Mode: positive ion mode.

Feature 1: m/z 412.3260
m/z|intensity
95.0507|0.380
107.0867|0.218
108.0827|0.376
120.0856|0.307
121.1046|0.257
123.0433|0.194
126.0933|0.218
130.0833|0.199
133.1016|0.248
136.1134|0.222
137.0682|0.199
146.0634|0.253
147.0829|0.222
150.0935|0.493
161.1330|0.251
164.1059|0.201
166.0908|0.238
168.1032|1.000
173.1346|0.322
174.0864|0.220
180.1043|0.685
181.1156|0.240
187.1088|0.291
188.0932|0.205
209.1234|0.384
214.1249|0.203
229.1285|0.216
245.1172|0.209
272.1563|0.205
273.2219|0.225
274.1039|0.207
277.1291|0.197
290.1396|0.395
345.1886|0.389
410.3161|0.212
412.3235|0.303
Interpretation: By mass alone: 161.1330 C12H17+, 133.1016 C10H13+. No confident formula. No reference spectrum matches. Retention 5.9 min.

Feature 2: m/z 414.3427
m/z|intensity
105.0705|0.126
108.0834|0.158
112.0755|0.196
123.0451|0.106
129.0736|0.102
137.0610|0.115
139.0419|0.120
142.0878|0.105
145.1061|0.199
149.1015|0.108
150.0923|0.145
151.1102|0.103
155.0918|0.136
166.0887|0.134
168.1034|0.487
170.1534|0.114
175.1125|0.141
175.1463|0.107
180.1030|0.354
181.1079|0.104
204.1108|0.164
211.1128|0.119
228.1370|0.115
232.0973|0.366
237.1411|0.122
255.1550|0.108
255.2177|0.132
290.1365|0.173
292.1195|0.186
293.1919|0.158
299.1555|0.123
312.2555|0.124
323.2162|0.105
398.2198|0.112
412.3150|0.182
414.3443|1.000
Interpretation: By mass alone: 105.0705 C8H9+. No confident formula. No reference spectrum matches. Retention 5.9 min.

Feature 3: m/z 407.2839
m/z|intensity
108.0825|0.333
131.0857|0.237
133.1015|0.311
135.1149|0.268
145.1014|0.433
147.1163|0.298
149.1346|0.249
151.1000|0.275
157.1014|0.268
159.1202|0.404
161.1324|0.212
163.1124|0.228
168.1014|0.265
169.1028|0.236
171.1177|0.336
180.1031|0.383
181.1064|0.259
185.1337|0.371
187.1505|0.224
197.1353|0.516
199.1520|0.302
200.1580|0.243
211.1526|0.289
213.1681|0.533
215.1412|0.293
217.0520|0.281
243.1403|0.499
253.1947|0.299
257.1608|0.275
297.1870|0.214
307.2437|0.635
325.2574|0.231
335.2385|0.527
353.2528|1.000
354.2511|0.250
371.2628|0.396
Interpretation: Precursor loses 2 H2O to 371.2628, 3 H2O to 353.2528. By mass alone: 163.1124 C11H15O+, 161.1324 C12H17+, 157.1014 C12H13+, 147.1163 C11H15+, 145.1014 C11H13+, 133.1015 C10H13+, 131.0857 C10H11+. No confident formula. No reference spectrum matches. Retention 5.9 min.

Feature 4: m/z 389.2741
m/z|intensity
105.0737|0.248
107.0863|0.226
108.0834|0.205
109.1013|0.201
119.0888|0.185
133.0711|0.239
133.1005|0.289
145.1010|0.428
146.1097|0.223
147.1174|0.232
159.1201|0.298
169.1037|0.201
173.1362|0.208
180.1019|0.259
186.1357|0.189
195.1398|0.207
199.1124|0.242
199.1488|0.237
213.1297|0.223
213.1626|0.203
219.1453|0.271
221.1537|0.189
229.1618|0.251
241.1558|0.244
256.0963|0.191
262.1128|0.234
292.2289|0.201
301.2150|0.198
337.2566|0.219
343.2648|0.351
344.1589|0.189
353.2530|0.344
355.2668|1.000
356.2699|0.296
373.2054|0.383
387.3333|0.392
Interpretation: Precursor loses 2 H2O to 353.2530. By mass alone: 147.1174 C11H15+, 145.1010 C11H13+, 109.1013 C8H13+, 107.0863 C8H11+. No confident formula. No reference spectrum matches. Retention 5.9 min.

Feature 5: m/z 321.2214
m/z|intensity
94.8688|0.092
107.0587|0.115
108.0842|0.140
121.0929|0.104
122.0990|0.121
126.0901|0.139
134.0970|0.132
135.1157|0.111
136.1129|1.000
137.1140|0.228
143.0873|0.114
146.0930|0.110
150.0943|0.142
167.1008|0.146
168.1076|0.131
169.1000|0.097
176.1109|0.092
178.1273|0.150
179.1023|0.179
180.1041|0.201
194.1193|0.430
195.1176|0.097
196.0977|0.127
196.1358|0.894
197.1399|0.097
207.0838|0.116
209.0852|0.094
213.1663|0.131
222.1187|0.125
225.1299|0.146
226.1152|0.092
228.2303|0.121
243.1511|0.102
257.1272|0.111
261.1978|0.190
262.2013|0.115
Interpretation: No confident formula. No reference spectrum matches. Retention 6.1 min.

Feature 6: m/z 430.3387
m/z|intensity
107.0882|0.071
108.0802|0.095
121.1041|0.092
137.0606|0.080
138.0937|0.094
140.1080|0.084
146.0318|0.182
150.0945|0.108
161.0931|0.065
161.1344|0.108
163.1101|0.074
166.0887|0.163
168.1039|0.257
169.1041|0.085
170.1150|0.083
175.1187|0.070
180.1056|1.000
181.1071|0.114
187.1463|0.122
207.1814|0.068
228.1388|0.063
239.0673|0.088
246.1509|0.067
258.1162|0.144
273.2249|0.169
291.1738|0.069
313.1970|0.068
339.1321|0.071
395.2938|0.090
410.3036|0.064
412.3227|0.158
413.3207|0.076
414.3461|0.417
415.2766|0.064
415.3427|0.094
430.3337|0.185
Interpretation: By mass alone: 140.1080 C8H14NO+, 137.0606 C8H9O2+, 108.0802 C7H10N+. No confident formula. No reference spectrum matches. Retention 6.2 min.

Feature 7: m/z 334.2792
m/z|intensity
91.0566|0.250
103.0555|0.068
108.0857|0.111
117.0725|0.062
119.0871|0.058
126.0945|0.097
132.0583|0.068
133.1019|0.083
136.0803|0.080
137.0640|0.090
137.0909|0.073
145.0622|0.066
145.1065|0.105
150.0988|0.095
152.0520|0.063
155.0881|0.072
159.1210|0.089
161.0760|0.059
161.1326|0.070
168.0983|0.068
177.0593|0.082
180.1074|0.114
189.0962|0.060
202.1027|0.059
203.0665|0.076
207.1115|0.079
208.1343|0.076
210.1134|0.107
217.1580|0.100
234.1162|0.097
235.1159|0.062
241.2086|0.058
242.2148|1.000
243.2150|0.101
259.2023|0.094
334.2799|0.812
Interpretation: Precursor loses C3H9NO2 to 243.2150. By mass alone: 133.1019 C10H13+. No confident formula. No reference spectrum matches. Retention 6.2 min.

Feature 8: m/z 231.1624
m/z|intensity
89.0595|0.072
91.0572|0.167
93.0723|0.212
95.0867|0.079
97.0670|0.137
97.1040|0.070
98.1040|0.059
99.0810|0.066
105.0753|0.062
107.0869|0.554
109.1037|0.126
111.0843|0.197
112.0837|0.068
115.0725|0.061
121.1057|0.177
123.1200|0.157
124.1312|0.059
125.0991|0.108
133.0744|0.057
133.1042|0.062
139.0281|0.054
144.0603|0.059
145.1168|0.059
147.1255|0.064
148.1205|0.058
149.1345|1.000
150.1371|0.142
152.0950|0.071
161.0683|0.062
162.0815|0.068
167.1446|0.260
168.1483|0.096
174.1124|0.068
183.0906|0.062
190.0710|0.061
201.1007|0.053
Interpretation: No confident formula. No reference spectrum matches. Retention 6.3 min.

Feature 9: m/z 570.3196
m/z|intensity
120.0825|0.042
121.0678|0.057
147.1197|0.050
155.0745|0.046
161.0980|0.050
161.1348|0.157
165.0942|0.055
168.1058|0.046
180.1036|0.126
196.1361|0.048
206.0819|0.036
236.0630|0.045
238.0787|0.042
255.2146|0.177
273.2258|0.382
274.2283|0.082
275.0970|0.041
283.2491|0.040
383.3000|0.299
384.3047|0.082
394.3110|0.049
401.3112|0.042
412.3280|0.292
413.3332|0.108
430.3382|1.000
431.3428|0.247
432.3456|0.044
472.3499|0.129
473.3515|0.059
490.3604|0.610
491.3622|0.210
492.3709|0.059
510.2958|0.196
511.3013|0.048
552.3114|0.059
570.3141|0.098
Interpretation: Precursor loses C2H4O2 to 510.2958, SO3 to 490.3604. No confident formula. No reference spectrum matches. Retention 6.4 min.

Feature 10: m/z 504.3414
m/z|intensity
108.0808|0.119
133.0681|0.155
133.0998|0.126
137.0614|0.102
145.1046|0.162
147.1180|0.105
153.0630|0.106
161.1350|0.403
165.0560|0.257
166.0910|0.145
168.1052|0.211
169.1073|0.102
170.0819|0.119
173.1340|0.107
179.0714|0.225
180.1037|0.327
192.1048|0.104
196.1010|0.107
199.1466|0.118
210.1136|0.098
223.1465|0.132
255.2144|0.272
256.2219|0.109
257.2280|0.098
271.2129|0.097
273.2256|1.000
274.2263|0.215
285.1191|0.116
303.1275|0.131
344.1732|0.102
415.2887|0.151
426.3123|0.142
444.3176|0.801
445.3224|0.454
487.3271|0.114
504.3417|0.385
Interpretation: Precursor loses C2H4O2 to 444.3176. By mass alone: 108.0808 C7H10N+. No confident formula. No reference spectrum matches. Retention 6.4 min.

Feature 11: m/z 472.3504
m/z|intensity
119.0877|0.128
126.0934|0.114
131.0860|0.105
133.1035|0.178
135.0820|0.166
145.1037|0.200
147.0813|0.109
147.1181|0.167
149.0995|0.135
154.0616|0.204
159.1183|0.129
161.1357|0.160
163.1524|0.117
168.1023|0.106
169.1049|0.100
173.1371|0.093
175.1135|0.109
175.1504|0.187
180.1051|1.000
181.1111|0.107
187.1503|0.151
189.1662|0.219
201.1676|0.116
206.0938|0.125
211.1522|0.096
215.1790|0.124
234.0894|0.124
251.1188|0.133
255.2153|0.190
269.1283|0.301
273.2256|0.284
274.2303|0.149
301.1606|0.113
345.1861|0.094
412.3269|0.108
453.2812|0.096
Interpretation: Precursor loses C2H4O2 to 412.3269. By mass alone: 131.0860 C10H11+. No confident formula. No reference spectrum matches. Retention 6.4 min.

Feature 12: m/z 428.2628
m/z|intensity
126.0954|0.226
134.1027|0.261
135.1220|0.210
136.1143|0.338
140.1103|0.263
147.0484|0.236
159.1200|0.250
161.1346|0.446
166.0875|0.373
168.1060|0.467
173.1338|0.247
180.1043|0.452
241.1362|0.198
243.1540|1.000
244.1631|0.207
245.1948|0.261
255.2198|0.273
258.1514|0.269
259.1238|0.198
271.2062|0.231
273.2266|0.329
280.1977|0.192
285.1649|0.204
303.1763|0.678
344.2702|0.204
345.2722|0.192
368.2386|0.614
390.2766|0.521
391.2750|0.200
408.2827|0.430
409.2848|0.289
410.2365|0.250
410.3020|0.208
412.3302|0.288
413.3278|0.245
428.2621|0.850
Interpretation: Precursor loses C2H4O2 to 368.2386. No confident formula. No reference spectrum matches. Retention 6.7 min.

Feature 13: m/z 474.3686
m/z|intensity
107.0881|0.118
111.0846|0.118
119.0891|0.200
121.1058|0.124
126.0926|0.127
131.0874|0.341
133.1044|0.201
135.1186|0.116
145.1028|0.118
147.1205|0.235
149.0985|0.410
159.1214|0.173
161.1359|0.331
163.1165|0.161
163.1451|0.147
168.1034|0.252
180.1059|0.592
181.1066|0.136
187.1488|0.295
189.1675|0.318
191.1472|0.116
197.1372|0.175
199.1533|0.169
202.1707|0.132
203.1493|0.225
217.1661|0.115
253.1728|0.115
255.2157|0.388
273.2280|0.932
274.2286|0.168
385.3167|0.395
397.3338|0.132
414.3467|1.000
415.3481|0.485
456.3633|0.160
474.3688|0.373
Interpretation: Best ion formula, uncertain: C28H48N3O3+. Some main peaks are unassigned, so the spectrum may be mixed. Retention 6.7 min.

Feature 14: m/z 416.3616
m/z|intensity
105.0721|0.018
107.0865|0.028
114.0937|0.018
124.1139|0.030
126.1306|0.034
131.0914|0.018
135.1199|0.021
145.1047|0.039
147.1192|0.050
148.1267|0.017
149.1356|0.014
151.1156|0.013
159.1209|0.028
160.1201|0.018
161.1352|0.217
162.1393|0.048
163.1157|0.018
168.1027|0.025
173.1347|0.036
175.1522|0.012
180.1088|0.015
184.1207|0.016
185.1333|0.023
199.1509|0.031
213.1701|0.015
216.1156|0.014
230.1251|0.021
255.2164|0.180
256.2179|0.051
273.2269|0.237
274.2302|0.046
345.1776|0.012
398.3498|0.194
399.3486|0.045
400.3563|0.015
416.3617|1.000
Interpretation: Precursor loses H2O to 398.3498. By mass alone: 107.0865 C8H11+. No confident formula. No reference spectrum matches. Retention 6.7 min.

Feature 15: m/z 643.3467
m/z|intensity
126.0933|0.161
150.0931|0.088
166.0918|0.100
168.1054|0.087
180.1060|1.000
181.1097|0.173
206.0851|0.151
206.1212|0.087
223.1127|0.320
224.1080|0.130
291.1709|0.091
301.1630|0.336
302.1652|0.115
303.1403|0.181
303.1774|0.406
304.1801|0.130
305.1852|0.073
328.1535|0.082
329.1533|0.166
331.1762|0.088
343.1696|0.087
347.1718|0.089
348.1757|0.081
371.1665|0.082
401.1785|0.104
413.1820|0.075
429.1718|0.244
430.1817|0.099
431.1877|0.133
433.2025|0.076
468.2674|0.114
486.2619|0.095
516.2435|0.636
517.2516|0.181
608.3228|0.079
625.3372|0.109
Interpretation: Precursor loses H2O to 625.3372. No confident formula. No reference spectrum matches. Retention 6.7 min.

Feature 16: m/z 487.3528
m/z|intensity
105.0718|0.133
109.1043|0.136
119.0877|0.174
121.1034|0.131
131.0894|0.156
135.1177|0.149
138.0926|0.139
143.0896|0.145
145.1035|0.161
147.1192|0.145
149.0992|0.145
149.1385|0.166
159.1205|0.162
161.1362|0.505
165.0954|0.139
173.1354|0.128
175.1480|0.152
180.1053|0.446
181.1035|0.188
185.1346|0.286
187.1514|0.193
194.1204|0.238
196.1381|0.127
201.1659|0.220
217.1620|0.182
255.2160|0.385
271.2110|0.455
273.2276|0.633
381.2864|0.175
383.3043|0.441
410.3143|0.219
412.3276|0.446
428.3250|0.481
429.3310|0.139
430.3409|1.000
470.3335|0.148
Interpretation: Best ion formula, uncertain: C29H47N2O4+. Some main peaks are unassigned, so the spectrum may be mixed. Retention 6.8 min.

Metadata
Listed for the study as a whole: Homo sapiens, Rattus norvegicus
Instrument: maXis
Preparation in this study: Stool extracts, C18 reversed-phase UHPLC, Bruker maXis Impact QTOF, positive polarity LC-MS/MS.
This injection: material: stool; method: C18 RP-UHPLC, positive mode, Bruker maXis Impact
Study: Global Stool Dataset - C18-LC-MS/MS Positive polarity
Tags: Stool
